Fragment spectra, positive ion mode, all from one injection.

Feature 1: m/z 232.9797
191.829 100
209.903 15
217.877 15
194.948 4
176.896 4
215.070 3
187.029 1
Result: Likely inorganic or metal-containing ion. (p = 0.65). tR 817 s. Collision energy 35.

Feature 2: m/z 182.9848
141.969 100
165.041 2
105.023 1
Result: Likely inorganic or metal-containing ion. A better scan would help confirm this. (p = 0.78). tR 818 s. Collision energy 35.

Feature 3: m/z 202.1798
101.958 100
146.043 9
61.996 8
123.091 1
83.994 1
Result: Tentative composition C11H24NO2+. Some main peaks are unassigned, so the spectrum may be mixed. tR 828 s. Collision energy 35.

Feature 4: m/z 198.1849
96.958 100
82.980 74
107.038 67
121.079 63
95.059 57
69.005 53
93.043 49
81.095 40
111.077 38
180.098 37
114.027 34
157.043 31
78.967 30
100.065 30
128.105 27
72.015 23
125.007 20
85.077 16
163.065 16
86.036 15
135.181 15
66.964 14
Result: Tentative composition C12H24NO+. Some main peaks are unassigned, so the spectrum may be mixed. tR 829 s. Collision energy 35.

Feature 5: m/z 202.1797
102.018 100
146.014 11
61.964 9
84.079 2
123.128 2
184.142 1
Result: Tentative composition C11H24NO2+. Some main peaks are unassigned, so the spectrum may be mixed. tR 831 s. Collision energy 35.

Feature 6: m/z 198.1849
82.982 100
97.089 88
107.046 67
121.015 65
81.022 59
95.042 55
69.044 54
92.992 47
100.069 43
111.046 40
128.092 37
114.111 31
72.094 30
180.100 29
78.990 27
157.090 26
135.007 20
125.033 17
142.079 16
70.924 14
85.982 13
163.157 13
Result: Tentative composition C12H24NO+. Some main peaks are unassigned, so the spectrum may be mixed. tR 831 s. Collision energy 35.

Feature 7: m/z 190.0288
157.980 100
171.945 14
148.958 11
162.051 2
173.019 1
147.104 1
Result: Likely inorganic or metal-containing ion. (p = 0.65). tR 833 s. Collision energy 35.

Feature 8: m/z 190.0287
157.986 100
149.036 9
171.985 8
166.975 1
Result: Likely inorganic or metal-containing ion. (p = 0.65). tR 838 s. Collision energy 35.

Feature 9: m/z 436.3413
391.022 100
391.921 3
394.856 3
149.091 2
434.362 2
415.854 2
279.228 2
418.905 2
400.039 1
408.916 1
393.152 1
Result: Tentative composition C26H46NO4+. Some main peaks are unassigned, so the spectrum may be mixed. tR 847 s. Collision energy 35.

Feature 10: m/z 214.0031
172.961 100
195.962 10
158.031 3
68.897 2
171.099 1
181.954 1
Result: Likely inorganic or metal-containing ion. (p = 0.65) The spectrum may be mixed. tR 849 s. Collision energy 35.

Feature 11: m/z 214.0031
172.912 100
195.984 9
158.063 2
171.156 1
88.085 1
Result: Likely inorganic or metal-containing ion. (p = 0.65). tR 851 s. Collision energy 35.

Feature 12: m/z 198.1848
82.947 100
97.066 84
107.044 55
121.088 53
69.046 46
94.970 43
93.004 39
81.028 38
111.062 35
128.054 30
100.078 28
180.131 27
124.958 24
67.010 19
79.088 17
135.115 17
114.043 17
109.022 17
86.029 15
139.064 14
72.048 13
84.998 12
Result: Tentative composition C12H24NO+. Some main peaks are unassigned, so the spectrum may be mixed. The spectrum may be mixed. tR 856 s. Collision energy 35.

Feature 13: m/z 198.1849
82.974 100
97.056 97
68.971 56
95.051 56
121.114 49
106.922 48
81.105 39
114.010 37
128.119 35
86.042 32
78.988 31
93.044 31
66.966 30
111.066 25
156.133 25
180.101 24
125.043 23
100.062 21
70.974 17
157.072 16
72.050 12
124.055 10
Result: Tentative composition C12H24NO+. Some main peaks are unassigned, so the spectrum may be mixed. tR 858 s. Collision energy 35.

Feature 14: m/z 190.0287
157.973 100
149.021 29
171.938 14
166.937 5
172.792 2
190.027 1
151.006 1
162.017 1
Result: Likely inorganic or metal-containing ion. (p = 0.65) The spectrum may be mixed. tR 866 s. Collision energy 35.

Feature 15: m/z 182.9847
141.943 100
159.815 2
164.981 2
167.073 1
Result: Likely inorganic or metal-containing ion. (p = 0.65) The spectrum may be mixed. tR 872 s. Collision energy 35.

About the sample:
Instrument: LTQ-FT (Thermo Fisher Scientific)
This injection: a blank or control run
Project: LC-MS analysis of parsley
